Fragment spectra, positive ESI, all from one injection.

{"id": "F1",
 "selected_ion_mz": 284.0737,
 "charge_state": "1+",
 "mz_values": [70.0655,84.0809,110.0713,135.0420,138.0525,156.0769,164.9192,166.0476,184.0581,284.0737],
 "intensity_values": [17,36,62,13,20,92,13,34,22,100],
 "annotation": ["C4H8N+","C5H10N+","","C6H8NaO2+","C5H9NNaO2+","","","C6H9NNaO3+","C6H11NNaO4+","C10H15NNaO7+ precursor"]}
Annotation: C10H15NNaO7+; most likely C10H15NO7 as [M+Na]+. No structure assigned. Likely class: Carboxylic acids and derivatives. A better scan would help confirm this. Estimated probability 0.91. RT 42 s.
Candidates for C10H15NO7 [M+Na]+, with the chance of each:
2-(3-carboxypropanoylamino)hexanedioic acid, O=C(O)CCCC(NC(=O)CCC(=O)O)C(=O)O: 44%
CC(=O)NC(CCOC(=O)CCC(=O)O)C(=O)O (in silico): 4%
not listed: 52%

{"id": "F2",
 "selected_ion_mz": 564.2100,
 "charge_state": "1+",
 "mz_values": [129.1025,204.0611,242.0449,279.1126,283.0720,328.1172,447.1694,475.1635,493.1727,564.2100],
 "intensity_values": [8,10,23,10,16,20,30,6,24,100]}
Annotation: Low-mass fragments fit 129.1025 C6H13N2O+. RT 50 s.

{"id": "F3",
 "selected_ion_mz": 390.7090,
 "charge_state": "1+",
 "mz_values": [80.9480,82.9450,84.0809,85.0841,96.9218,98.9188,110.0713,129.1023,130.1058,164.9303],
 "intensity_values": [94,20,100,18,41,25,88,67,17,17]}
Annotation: Low-mass fragments fit 129.1023 C6H13N2O+, 110.0713 C5H8N3+, 84.0809 C5H10N+. Often a marker: 110.0713 (histidine immonium), 84.0809 (lysine or pipecolate immonium); isomers are possible. RT 26 s.

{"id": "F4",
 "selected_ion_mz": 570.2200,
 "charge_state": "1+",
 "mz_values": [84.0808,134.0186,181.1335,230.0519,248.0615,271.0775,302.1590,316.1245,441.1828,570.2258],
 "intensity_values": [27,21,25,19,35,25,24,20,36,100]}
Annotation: Low-mass fragments fit 84.0808 C5H10N+. Often a marker: 84.0808 (lysine or pipecolate immonium); isomers are possible. RT 49 s.

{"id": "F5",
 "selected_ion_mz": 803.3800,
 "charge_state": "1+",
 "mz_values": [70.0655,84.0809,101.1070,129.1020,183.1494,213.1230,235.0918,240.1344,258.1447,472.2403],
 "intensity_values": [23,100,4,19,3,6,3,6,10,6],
 "annotation": ["C4H8N+","C5H10N+","","C6H13N2O+","","C10H17N2O3+","","C11H18N3O3+","C11H20N3O4+",""]}
Annotation: C33H55N8O15+; most likely C33H54N8O15 as [M+H]+. No structure assigned. Estimated probability 0.85. RT 44 s.
Candidates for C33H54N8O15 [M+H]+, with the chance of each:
CC(C)C(NC(=O)C(CC(=O)O)NC(=O)C(CCC(=O)O)NC(=O)C(N)CCCCN)C(=O)N1CCCC1C(=O)NC(CO)C(=O)NC(CCC(=O)O)C(=O)O (in silico): 20%
not listed: 80%

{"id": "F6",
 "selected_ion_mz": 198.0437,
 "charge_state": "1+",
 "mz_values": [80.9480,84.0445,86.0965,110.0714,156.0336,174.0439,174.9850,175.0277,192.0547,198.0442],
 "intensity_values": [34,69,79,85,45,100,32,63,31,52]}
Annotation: Mass differences fit C2H2O to 156.0336. Low-mass fragments fit 110.0714 C5H8N3+, 84.0445 C4H6NO+. Often a marker: 110.0714 (histidine immonium), 84.0445 (glutamate or glutamine fragment); isomers are possible. RT 51 s.

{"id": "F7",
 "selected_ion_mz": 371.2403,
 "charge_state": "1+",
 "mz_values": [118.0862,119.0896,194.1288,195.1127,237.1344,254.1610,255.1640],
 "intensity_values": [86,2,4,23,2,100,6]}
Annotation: Low-mass fragments fit 118.0862 C5H12NO2+. RT 34 s.

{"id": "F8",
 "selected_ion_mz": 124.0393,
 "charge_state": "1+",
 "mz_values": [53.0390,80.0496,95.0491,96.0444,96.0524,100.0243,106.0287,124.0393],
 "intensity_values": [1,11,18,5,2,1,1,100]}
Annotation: The ion is C6H6NO2+. RT 27 s.

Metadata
Sample origin: Escherichia coli
Acquired on: Q Exactive
Preparation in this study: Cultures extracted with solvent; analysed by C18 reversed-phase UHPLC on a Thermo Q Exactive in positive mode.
Run details: method: C18 RP-UHPLC positive, Q Exactive
Dataset: cheese cultures - Jan 2018
Repository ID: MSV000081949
